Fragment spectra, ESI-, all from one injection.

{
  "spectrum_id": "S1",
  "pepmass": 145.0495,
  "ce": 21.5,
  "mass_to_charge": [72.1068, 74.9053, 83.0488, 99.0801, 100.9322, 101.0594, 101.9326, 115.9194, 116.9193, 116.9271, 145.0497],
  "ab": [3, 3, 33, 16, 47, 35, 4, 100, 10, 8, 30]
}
Likely inorganic or metal-containing ion. This scan alone may not settle the call. The spectrum may be mixed. Eluted at 33.4 min.

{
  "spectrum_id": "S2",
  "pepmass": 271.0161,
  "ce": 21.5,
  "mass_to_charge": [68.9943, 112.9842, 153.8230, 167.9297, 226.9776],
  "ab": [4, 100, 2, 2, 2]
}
Likely inorganic or metal-containing ion. Eluted at 33.5 min.

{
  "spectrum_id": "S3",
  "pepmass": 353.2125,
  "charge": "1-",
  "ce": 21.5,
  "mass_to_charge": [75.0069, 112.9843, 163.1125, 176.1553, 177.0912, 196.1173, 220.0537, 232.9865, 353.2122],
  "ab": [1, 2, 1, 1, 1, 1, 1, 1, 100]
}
Tentative composition C23H29O3-. This scan alone may not settle the call. Eluted at 33.4 min.

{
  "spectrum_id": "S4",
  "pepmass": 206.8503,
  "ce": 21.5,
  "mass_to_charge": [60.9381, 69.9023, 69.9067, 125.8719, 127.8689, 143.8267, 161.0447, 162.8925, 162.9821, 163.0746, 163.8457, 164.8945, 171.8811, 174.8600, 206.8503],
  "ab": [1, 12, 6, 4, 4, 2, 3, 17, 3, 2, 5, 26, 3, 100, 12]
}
Likely inorganic or metal-containing ion. The spectrum may be mixed. Eluted at 33.4 min.

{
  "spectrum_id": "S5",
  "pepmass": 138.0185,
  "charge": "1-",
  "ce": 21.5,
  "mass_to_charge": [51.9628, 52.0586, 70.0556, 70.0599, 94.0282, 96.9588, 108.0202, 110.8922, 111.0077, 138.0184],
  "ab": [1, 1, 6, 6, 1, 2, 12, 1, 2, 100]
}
Likely inorganic or metal-containing ion. This scan alone may not settle the call. Eluted at 33.5 min.

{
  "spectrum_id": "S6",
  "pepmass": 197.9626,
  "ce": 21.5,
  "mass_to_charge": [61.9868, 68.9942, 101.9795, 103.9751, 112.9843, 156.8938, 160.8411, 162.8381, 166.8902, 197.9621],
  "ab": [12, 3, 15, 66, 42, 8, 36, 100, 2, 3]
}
Likely inorganic or metal-containing ion. The spectrum may be mixed. Eluted at 33.5 min.

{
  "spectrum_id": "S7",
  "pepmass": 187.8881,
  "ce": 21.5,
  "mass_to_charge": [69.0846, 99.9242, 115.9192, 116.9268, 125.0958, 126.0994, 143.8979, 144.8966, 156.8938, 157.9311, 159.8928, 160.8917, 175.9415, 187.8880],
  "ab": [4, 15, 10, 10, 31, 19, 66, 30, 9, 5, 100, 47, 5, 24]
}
Likely inorganic or metal-containing ion. Eluted at 33.4 min.

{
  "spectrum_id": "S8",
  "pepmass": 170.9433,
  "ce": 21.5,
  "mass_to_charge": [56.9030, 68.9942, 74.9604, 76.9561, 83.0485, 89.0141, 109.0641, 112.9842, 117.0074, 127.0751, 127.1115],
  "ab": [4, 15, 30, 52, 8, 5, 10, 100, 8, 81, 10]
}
Likely inorganic or metal-containing ion. The spectrum may be mixed. Eluted at 33.4 min.

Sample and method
Source: Solanum lycopersicum
Acquired on: Thermo Q Exactive Plus Orbitrap
Preparation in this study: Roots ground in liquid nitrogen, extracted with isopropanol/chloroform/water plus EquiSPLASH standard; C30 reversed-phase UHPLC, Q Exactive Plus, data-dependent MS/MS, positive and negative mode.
Method: C30 reversed phase, negative mode
Treatment: control (no waterlogging)
Material: roots
Strain: Moneymaker
Extract: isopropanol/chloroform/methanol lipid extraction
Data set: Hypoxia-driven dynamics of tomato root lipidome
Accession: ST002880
